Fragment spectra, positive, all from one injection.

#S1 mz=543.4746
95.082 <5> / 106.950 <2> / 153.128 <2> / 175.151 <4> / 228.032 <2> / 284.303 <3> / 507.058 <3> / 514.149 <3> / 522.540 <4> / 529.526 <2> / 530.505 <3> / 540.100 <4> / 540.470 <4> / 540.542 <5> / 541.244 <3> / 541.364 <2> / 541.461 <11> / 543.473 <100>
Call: Best ion formula, uncertain: C34H64NaO3+. This ion alone may not settle the call. Retention time: 14.3 min.

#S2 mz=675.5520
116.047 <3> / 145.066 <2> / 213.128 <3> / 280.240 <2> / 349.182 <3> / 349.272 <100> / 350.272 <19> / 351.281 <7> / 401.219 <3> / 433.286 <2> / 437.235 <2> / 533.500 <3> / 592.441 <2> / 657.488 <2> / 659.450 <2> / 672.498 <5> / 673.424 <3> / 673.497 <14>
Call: Likely formula C20H38O3 ([2M+Na]+, ion C40H76NaO6+). This ion alone may not settle the call. Confidence 0.88. Retention time: 10.6 min.

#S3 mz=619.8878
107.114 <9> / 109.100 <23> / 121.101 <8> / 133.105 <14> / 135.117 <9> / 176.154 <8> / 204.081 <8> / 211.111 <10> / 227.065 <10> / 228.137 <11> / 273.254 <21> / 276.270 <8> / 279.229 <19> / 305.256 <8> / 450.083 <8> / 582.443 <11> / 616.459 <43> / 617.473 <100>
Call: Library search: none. No confident formula. By mass alone: 121.101 C9H13+. Retention time: 10.9 min.

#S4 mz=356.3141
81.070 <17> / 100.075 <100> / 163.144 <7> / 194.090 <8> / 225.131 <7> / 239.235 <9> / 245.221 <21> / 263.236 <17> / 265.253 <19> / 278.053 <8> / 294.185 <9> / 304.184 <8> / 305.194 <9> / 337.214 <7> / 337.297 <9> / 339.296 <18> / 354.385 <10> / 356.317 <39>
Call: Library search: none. No confident formula. By mass alone: 81.070 C6H9+. Retention time: 9.2 min.

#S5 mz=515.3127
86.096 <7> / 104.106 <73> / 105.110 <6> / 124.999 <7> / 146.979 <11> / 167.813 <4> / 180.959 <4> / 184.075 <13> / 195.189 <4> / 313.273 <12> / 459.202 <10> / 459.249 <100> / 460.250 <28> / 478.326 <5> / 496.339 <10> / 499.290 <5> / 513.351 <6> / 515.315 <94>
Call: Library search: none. No confident formula. Losses from the precursor: C4H8 to 459.249. By mass alone: 104.106 C5H14NO+, 86.096 C5H12N+. Commonly read as 104.106 (choline), though other structures fit. Retention time: 7.5 min.

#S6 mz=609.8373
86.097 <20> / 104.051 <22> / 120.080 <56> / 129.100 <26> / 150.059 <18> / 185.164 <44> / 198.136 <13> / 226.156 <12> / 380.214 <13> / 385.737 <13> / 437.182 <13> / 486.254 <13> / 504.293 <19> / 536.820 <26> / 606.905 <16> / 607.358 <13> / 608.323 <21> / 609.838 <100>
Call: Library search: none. No confident formula. By mass alone: 120.080 C8H10N+, 86.097 C5H12N+. Commonly read as 120.080 (phenylalanine immonium), 86.097 (leucine or isoleucine immonium), though other structures fit. Retention time: 3.5 min.

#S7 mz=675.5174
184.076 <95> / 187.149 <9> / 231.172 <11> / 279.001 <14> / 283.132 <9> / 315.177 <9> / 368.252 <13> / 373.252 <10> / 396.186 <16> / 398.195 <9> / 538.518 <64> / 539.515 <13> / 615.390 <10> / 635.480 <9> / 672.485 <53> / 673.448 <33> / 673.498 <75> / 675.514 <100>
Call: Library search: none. No confident formula. Retention time: 11.5 min.

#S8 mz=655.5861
143.109 <6> / 148.076 <6> / 187.089 <7> / 336.279 <16> / 339.287 <100> = C19H40NaO3+ / 340.295 <23> / 343.282 <7> / 345.205 <11> / 346.214 <12> / 361.239 <8> / 363.213 <12> / 375.216 <7> / 379.174 <6> / 412.359 <8> / 652.417 <7> / 652.489 <8> / 653.435 <13> / 653.475 <9>
Call: Best ion formula, uncertain: C38H80NaO6+. A better scan would help confirm this. Confidence 0.85. Retention time: 10.1 min.

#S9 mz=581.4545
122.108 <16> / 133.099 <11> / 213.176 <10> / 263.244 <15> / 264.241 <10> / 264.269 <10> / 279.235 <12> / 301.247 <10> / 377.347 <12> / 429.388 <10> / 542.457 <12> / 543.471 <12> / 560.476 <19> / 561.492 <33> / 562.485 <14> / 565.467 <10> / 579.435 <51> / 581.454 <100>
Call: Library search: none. No confident formula. Retention time: 12.0 min.

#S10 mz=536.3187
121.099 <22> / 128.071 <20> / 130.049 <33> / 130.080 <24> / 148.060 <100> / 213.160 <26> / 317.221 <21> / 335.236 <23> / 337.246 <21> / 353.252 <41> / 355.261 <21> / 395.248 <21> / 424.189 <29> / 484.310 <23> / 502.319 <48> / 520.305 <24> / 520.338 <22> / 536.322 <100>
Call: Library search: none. No confident formula. By mass alone: 130.049 C5H8NO3+, 128.071 C6H10NO2+. Retention time: 4.5 min.

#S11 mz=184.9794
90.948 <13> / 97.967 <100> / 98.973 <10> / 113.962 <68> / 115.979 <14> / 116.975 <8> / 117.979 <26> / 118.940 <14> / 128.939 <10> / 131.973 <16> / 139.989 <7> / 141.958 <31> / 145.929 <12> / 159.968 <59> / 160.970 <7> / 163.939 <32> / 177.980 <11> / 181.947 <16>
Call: Likely inorganic or metal-containing ion. Confidence 0.80. Retention time: 15.0 min.

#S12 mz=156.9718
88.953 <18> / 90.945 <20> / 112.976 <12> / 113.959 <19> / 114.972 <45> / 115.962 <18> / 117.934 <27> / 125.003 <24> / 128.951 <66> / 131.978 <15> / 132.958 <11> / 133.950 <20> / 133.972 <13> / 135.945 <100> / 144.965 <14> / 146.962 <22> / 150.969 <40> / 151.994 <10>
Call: Likely inorganic or metal-containing ion. Confidence 0.65. Retention time: 14.9 min.

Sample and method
Organism or sample type: Mus musculus
MS platform: maXis
Preparation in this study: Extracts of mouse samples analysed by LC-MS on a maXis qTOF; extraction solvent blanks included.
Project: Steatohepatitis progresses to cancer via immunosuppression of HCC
